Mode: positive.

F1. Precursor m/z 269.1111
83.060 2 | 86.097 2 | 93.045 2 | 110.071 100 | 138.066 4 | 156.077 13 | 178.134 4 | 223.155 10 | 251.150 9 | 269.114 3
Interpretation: By mass alone: 110.071 C5H8N3+. No confident formula. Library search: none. tR 0.4 min.

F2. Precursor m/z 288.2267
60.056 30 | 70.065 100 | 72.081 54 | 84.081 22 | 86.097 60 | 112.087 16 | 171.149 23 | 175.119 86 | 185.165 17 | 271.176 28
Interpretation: Tentative composition C14H30N3O3+. A better scan would help confirm this. tR 0.5 min.
Assigned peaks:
- m/z 185.165 C10H21N2O+ (C4H9NO2 lost)
- m/z 171.149 C9H19N2O+ (C5H11NO2 lost)
- m/z 112.087 C5H10N3+ (C9H20O3 lost)
- m/z 86.097 C5H12N+
- m/z 84.081 C5H10N+
- m/z 72.081 C4H10N+
- m/z 70.065 C4H8N+

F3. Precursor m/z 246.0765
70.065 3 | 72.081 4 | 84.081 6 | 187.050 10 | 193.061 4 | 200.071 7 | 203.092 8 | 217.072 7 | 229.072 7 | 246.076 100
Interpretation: Neutral losses: CH2O2 to 200.071. No confident formula. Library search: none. tR 1.0 min.

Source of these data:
Source given for the study: environmental samples
Acquired on: Q Exactive
This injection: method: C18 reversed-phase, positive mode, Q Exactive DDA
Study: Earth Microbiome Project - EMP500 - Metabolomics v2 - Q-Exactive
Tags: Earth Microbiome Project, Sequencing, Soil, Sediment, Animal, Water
